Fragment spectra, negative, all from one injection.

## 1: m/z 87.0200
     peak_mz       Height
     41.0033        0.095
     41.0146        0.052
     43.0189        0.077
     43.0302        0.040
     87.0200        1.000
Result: The ion is C2H3N2O2-. The spectrum may be mixed. Eluted at 5.0 min. CE 77.

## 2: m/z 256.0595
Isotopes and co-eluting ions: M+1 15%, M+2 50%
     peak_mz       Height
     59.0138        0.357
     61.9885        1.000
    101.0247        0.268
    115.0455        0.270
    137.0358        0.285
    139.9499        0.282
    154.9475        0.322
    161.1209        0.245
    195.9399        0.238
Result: Low-mass fragments fit 101.0247 C4H5O3-, 59.0138 C2H3O2-. Eluted at 5.1 min. CE 77.

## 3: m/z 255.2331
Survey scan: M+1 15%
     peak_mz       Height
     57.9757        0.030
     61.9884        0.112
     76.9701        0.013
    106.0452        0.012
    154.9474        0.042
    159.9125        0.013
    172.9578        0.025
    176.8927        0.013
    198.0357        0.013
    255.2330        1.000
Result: The ion is C16H31O2-. Eluted at 5.1 min. CE 77.

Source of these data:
Organism: Mus musculus
MS platform: Thermo orbitrap exploris 240
This injection: time: 24 h; treatment: 13C-labelled BCAA (Leu, Ile, Val) tracer; material: differentiated brown adipocytes; genotype: control (empty vector); Cell; chromatography: HILIC; ACQUITY UPLC BEH Amide (100 × 2.1mm, 1.7um)
Dataset: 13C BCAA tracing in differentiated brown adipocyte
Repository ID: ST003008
